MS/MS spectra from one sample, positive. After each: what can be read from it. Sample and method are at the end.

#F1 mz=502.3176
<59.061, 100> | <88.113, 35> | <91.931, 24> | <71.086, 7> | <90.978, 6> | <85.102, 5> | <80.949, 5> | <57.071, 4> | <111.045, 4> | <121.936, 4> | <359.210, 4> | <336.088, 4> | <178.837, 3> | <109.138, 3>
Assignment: Low-mass fragments fit 88.113 C5H14N+, 85.102 C6H13+, 71.086 C5H11+, 59.061 C2H7N2+. RT = 8.5 min

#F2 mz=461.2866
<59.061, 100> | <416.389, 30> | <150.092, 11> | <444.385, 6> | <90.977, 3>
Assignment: Ranked ion formulas (unconfirmed): C22H41N2O8+ 0.10. Low-mass fragments fit 59.061 C2H7N2+. RT = 7.5 min

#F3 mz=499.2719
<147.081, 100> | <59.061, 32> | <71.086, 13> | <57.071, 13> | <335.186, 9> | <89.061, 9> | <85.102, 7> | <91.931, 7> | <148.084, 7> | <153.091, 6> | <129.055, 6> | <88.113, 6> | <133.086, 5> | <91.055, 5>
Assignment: Low-mass fragments fit 89.061 C4H9O2+, 88.113 C5H14N+, 85.102 C6H13+, 71.086 C5H11+, 59.061 C2H7N2+, 57.071 C4H9+. RT = 3.1 min

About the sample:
Organism or sample type: Homo sapiens
Mass spectrometer: Q-Exactive
Preparation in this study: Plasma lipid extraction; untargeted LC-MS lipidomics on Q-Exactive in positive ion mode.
Method: positive mode LC-MS, Q-Exactive
Clinical group: early-stage lung cancer
Material: plasma
Title: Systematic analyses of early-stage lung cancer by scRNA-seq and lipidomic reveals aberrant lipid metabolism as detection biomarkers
